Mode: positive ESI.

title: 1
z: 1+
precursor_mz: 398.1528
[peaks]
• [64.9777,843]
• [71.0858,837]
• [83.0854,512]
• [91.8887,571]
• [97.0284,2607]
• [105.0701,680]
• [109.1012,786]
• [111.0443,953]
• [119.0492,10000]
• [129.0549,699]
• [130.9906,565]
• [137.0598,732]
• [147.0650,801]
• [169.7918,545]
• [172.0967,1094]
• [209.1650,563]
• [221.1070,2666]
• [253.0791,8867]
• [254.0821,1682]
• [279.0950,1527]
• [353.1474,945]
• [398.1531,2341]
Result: Ranked ion formulas (unconfirmed): C21H24N3O3S+, score 0.85. The first would be C21H23N3O3S as [M+H]+. Under C21H24N3O3S+: peaks explained: 279.0950 C17H15N2S+, 253.0791 C15H13N2S+, 221.1070 C15H13N2+, 172.0967 C8H14NO3+, 137.0598 C8H9O2+, 130.9906 C3H3N2O2S+, 129.0549 C6H9O3+, 119.0492 C8H7O+, 111.0443 C6H7O2+, 109.1012 C8H13+, 105.0701 C8H9+, 97.0284 C5H5O2+, 83.0854 C6H11+, 71.0858 C5H11+. Eluted at 249 s.

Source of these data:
Source: Homo sapiens
Mass spectrometer: Q Exactive
Method: positive mode, Q Exactive
Material: stool
Clinical group: schizophrenia
Dataset: Schizophrenia and aging study
